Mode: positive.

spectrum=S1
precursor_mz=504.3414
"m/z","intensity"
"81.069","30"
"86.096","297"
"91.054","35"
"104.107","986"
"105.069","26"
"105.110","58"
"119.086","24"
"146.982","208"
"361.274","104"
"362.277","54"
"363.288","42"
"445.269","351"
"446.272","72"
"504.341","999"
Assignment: Tentatively the lipid LPC O-16:0 (C24H52NO6P, [M+Na]+). Estimated probability 0.59. RT 12.9 min.
Fragment ions: 86.096 C5H12N+; 104.107 C5H14NO+; 146.982 C2H5NaO4P+; 361.274 C23H37O3+ (CH15NNaO3P lost); 445.269 C21H43NaO6P+ (C3H9N lost); 504.341 precursor

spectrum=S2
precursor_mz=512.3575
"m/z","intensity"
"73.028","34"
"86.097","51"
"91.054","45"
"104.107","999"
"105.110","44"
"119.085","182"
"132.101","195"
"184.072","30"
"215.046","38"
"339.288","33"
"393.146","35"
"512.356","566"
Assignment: Low-mass fragments fit 119.085 C9H11+, 104.107 C5H14NO+, 86.097 C5H12N+. RT 12.5 min.

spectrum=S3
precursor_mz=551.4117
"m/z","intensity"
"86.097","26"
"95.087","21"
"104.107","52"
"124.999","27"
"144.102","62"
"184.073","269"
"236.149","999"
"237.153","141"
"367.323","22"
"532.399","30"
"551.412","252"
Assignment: Low-mass fragments fit 144.102 C7H14NO2+, 104.107 C5H14NO+. RT 14.2 min.

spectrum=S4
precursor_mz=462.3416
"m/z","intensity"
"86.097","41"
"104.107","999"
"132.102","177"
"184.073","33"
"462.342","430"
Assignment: [M+H]+ of C24H47NO7; a weak lead is LDGCC 14:0, CCCCCCCCCCCCCC(=O)OCC(O)COC(OCC[N+](C)(C)C)C(=O)[O-] or something close to it. Estimated probability 0.63. RT 12.4 min.
Fragment ions: 86.097 C5H12N+; 104.107 C5H14NO+; 132.102 C6H14NO2+; 462.342 precursor
Chance of each structure for C24H47NO7 [M+H]+: LDGCC 14:0, CCCCCCCCCCCCCC(=O)OCC(O)COC(OCC[N+](C)(C)C)C(=O)[O-] (0.63); other (0.37)

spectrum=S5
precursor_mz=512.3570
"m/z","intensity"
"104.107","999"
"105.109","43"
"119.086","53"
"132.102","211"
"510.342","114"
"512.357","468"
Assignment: Ranked ion formulas (unconfirmed): C28H50NO7+, score 0.83. If C28H50NO7+: fragments: 132.102 C6H14NO2+, 119.086 C9H11+, 104.107 C5H14NO+. RT 12.2 min.

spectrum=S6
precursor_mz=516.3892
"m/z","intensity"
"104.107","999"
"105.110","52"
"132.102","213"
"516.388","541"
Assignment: [M+H]+ of C28H53NO7; a weak lead is LDGCC 18:1, CCCCCCCCC=CCCCCCCCC(=O)OCC(O)COC(OCC[N+](C)(C)C)C(=O)[O-] or something close to it. A better scan would help confirm this. Estimated probability 0.59. RT 14.2 min.
Fragment ions: 104.107 C5H14NO+; 132.102 C6H14NO2+; 516.388 precursor
Chance of each structure for C28H53NO7 [M+H]+: LDGCC 18:1, CCCCCCCCC=CCCCCCCCC(=O)OCC(O)COC(OCC[N+](C)(C)C)C(=O)[O-] (0.59); other (0.41)

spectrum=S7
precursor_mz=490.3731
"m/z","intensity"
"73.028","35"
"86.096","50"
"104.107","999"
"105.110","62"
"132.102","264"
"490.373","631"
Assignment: [M+H]+ of C26H51NO7; probably LDGCC 16:0, CCCCCCCCCCCCCCCC(=O)OCC(O)COC(OCC[N+](C)(C)C)C(=O)[O-] or a near isomer. Estimated probability 0.84. RT 13.9 min.
Fragment ions: 86.096 C5H12N+; 104.107 C5H14NO+; 132.102 C6H14NO2+; 490.373 precursor
Chance of each structure for C26H51NO7 [M+H]+: LDGCC 16:0, CCCCCCCCCCCCCCCC(=O)OCC(O)COC(OCC[N+](C)(C)C)C(=O)[O-] (0.84); other (0.16)

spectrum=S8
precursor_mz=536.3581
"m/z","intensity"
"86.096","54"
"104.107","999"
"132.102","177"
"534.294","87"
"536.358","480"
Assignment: [M+H]+ of C30H49NO7; probably LDGCC 20:5, CCC=CCC=CCC=CCC=CCC=CCCCC(=O)OCC(O)COC(OCC[N+](C)(C)C)C(=O)[O-] or a near isomer. A better scan would help confirm this. Estimated probability 0.73. RT 12.6 min.
Fragment ions: 86.096 C5H12N+; 104.107 C5H14NO+; 132.102 C6H14NO2+; 536.358 precursor
Chance of each structure for C30H49NO7 [M+H]+: LDGCC 20:5, CCC=CCC=CCC=CCC=CCC=CCCCC(=O)OCC(O)COC(OCC[N+](C)(C)C)C(=O)[O-] (0.73); other (0.27)

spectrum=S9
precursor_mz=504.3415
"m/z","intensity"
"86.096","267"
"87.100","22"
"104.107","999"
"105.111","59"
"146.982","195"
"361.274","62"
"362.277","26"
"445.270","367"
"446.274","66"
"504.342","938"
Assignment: Tentatively the lipid LPC O-16:0 (C24H52NO6P, [M+Na]+). Estimated probability 0.59. RT 13.3 min.
Fragment ions: 86.096 C5H12N+; 104.107 C5H14NO+; 146.982 C2H5NaO4P+; 361.274 C23H37O3+ (CH15NNaO3P lost); 445.270 C21H43NaO6P+ (C3H9N lost); 504.342 precursor

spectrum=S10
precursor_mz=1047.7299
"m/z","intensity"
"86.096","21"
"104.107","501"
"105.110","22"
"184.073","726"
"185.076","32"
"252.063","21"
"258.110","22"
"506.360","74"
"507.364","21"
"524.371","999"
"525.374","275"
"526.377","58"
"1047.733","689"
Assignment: Ion formula C52H109N2O14P2+; adduct and structure open. RT 14.1 min.

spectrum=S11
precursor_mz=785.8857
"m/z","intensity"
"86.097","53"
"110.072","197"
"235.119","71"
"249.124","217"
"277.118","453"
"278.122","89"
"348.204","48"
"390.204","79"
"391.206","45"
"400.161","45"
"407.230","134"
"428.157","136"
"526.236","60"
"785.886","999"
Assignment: Low-mass fragments fit 110.072 C5H8N3+, 86.097 C5H12N+. RT 8.0 min.

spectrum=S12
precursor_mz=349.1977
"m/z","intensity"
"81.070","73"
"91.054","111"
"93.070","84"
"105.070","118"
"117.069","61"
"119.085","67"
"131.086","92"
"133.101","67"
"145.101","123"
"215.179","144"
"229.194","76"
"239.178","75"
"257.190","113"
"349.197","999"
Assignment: Ion formula probably C18H30NaO5+. A better scan would help confirm this. Estimated probability 0.68. RT 11.5 min.
Fragment ions: 81.070 C6H9+; 91.054 C7H7+; 93.070 C7H9+; 105.070 C8H9+; 117.069 C9H9+; 119.085 C9H11+; 131.086 C10H11+; 133.101 C10H13+; 145.101 C11H13+; 215.179 C16H23+ (C2H7NaO5 lost); 257.190 C18H25O+ (H5NaO4 lost); 349.197 precursor

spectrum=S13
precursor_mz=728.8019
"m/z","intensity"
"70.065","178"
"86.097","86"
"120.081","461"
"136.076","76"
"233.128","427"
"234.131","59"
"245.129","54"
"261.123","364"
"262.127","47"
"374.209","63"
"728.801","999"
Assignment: Low-mass fragments fit 136.076 C8H10NO+, 120.081 C8H10N+, 86.097 C5H12N+, 70.065 C4H8N+. RT 7.6 min.

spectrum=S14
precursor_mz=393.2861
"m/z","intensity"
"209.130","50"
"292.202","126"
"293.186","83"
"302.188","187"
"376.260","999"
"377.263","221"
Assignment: Tentatively CC(C)(C)C(=O)Nc1cc(NC(=O)C(C)(C)C)cc(NC(=O)C(C)(C)C)c1 (C21H33N3O3, [M+NH4]+). Likely class: Benzene and substituted derivatives. Estimated probability 0.67. RT 9.9 min.
Fragment ions: 209.130 C11H17N2O2+ (C10H20N2O lost); 292.202 C16H26N3O2+ (C5H11NO lost); 293.186 C16H25N2O3+ (C5H12N2 lost); 302.188 C19H26O3+•; 376.260 C21H34N3O3+ (NH3 lost)
Chance of each structure for C21H33N3O3 [M+NH4]+: CC(C)(C)C(=O)Nc1cc(NC(=O)C(C)(C)C)cc(NC(=O)C(C)(C)C)c1 (0.67); N-[3,5-bis(2-methylbutanoylamino)phenyl]-2-methylbutanamide, CCC(C)C(=O)Nc1cc(NC(=O)C(C)CC)cc(NC(=O)C(C)CC)c1 (0.05); other (0.28)

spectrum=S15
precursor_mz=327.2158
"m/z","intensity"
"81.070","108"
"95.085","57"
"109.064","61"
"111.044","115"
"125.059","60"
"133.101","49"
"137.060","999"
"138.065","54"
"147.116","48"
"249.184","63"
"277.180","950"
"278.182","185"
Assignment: Ion formula probably C18H31O5+. Estimated probability 0.52. RT 11.7 min.
Fragment ions: 81.070 C6H9+; 95.085 C7H11+; 109.064 C7H9O+; 111.044 C6H7O2+; 125.059 C7H9O2+; 133.101 C10H13+ (C8H18O5 lost); 137.060 C8H9O2+ (C10H22O3 lost); 147.116 C11H15+ (C7H16O5 lost); 249.184 C16H25O2+ (C2H6O3 lost); 277.180 C17H25O3+ (CH6O2 lost)
Chance of each structure for C18H30O5 [M+H]+: 11-(2-methoxy-3,4-dimethyl-5-oxofuran-2-yl)undecanoic acid, COC1(CCCCCCCCCCC(=O)O)OC(=O)C(C)=C1C (0.23); COC(=O)CCCCCCCCCCC1(O)OC(=O)C(C)=C1C (0.06); other (0.71)

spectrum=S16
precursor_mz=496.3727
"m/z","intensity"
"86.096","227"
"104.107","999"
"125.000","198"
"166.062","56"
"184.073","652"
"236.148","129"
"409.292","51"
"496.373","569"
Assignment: Low-mass fragments fit 104.107 C5H14NO+, 86.096 C5H12N+. RT 13.7 min.

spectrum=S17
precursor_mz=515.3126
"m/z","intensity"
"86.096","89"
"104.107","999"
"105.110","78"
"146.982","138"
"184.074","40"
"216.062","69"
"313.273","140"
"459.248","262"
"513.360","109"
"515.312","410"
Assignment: Low-mass fragments fit 104.107 C5H14NO+, 86.096 C5H12N+. RT 12.8 min.

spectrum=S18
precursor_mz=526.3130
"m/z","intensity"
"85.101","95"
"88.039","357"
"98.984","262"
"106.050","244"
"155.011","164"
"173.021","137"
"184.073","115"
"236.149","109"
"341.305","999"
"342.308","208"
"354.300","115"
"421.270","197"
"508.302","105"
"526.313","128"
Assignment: Tentatively the lipid LPS 18:0 (C24H48NO9P, [M+H]+). Estimated probability 0.67. RT 13.6 min.
Fragment ions: 85.101 C6H13+; 88.039 C3H6NO2+; 98.984 H4O4P+; 106.050 C3H8NO3+; 155.011 C3H8O5P+; 173.021 C3H10O6P+; 236.149 C10H22NO5+; 341.305 C21H41O3+ (C3H8NO6P lost); 354.300 C21H40NO3+ (C3H9O6P lost); 421.270 C21H42O6P+ (C3H7NO3 lost); 508.302 C24H47NO8P+ (H2O lost); 526.313 precursor

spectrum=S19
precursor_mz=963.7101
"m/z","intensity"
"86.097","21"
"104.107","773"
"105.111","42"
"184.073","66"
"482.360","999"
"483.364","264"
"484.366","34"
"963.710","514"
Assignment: Ion formula probably C48H105N2O12P2+. Likely class: Glycerophospholipids. Estimated probability 0.89. RT 13.2 min.
Fragment ions: 104.107 C5H14NO+; 482.360 C24H53NO6P+; 963.710 precursor

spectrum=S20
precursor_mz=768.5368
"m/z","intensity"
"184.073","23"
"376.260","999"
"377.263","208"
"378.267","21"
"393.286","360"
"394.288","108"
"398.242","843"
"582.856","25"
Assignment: Tentatively CC(C)(C)C(=O)Nc1cc(NC(=O)C(C)(C)C)cc(NC(=O)C(C)(C)C)c1 (C21H33N3O3, [2M+NH4]+). Likely class: Benzene and substituted derivatives. This ion alone may not settle the call. Estimated probability 0.65. RT 10.4 min.
Fragment ions: 376.260 C21H34N3O3+; 393.286 C21H37N4O3+

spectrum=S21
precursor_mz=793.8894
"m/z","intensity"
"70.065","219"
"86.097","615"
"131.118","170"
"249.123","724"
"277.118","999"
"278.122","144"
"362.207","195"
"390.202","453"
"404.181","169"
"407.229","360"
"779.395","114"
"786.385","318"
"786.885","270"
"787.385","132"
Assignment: Low-mass fragments fit 131.118 C6H15N2O+, 86.097 C5H12N+, 70.065 C4H8N+. RT 9.5 min.

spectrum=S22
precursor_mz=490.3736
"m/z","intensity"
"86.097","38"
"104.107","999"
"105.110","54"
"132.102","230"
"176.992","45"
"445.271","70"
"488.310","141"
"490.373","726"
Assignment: [M+H]+ of C26H51NO7; probably LDGCC 16:0, CCCCCCCCCCCCCCCC(=O)OCC(O)COC(OCC[N+](C)(C)C)C(=O)[O-] or a near isomer. Estimated probability 0.82. RT 14.3 min.
Fragment ions: 104.107 C5H14NO+; 132.102 C6H14NO2+; 490.373 precursor
Chance of each structure for C26H51NO7 [M+H]+: LDGCC 16:0, CCCCCCCCCCCCCCCC(=O)OCC(O)COC(OCC[N+](C)(C)C)C(=O)[O-] (0.82); other (0.18)

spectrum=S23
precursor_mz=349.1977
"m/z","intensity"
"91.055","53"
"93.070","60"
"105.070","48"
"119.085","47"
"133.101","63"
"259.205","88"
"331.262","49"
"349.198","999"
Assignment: Ion C18H30NaO5+, likely [M+Na]+ of C18H30O5; structure open. A better scan would help confirm this. Estimated probability 0.70. RT 11.8 min.
Fragment ions: 91.055 C7H7+; 93.070 C7H9+; 105.070 C8H9+; 119.085 C9H11+; 133.101 C10H13+; 349.198 precursor

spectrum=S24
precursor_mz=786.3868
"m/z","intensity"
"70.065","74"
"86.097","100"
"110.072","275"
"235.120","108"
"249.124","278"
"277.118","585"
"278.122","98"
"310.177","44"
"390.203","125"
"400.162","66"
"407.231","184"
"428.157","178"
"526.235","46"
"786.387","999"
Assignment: Low-mass fragments fit 110.072 C5H8N3+, 86.097 C5H12N+, 70.065 C4H8N+. RT 8.1 min.

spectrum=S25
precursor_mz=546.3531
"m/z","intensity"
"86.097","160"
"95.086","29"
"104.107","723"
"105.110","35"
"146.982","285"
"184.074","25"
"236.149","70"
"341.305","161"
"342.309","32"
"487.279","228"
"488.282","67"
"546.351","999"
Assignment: Ion C26H54NNaO7P+, likely [M+Na]+ of C26H54NO7P; structure open. Likely class: Glycerophospholipids. Estimated probability 0.96. RT 14.1 min.
Fragment ions: 86.097 C5H12N+; 95.086 C7H11+; 104.107 C5H14NO+; 146.982 C2H5NaO4P+; 341.305 C21H41O3+; 487.279 C23H45NaO7P+ (C3H9N lost); 546.351 precursor

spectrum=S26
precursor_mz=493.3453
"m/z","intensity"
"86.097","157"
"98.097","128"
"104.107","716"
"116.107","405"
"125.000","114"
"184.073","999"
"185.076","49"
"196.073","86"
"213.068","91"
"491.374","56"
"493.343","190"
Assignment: Low-mass fragments fit 116.107 C6H14NO+, 104.107 C5H14NO+, 98.097 C6H12N+, 86.097 C5H12N+. RT 13.1 min.

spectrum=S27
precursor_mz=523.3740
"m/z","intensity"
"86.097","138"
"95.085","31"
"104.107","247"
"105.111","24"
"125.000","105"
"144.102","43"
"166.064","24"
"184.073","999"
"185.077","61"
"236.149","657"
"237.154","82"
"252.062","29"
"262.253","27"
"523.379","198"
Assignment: Low-mass fragments fit 104.107 C5H14NO+, 86.097 C5H12N+. RT 12.9 min.

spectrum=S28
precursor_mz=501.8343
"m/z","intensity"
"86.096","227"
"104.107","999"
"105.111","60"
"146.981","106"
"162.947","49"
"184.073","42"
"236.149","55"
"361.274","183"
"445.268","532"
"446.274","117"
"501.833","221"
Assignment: Low-mass fragments fit 104.107 C5H14NO+, 86.096 C5H12N+. RT 13.1 min.

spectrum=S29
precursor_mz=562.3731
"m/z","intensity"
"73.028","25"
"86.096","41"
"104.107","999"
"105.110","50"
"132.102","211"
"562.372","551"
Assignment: [M+H]+ of C32H51NO7; a weak lead is LDGCC 22:6, CCC=CCC=CCC=CCC=CCC=CCC=CCCC(=O)OCC(O)COC(OCC[N+](C)(C)C)C(=O)[O-] or something close to it. Estimated probability 0.66. RT 13.1 min.
Fragment ions: 86.096 C5H12N+; 104.107 C5H14NO+; 132.102 C6H14NO2+; 562.372 precursor
Chance of each structure for C32H51NO7 [M+H]+: LDGCC 22:6, CCC=CCC=CCC=CCC=CCC=CCC=CCCC(=O)OCC(O)COC(OCC[N+](C)(C)C)C(=O)[O-] (0.66); CCC=CCC=CCC=CCC=CCC=CCC=CCCC(=O)OC(CO)COC(OCC[N+](C)(C)C)C(=O)[O-] (in silico) (0.03); other (0.31)

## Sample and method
Organism or sample type: Orbicella faveolata
Acquired on: impact II
Preparation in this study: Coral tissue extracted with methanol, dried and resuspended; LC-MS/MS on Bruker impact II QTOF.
Material: coral tissue extract
Health: SCTLD present
Time: Winter
Setting: Sand
Project: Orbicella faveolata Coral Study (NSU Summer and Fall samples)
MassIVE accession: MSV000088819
